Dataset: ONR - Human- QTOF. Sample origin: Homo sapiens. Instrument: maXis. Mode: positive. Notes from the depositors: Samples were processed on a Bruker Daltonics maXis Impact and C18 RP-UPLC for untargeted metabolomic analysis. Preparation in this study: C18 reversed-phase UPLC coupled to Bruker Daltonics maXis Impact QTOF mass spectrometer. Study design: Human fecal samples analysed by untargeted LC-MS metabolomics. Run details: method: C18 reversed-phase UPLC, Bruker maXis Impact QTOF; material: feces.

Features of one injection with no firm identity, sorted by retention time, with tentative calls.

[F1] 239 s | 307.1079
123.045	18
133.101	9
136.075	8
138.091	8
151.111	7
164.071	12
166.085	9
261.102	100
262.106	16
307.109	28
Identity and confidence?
Likely formula C18H14N2O3 ([M+H]+, ion C18H15N2O3+). (p = 0.81).
Assigned peaks: 123.045: C7H7O2+ (loss of C11H8N2O) | 136.075: C8H10NO+ (loss of C10H5NO2) | 164.071: C9H10NO2+ (loss of C9H5NO) | 261.102: C17H13N2O+ (loss of CH2O2) | 307.109: precursor

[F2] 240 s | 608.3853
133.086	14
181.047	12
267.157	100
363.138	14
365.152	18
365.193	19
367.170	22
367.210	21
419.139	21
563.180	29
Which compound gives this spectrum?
Ion formula probably C26H58NO14+. This ion alone may not settle the call.

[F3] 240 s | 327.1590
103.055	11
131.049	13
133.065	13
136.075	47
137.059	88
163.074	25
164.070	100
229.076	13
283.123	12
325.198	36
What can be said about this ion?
Ion formula C20H23O4+; adduct and structure open. Some main peaks are unassigned, so the spectrum may be mixed.
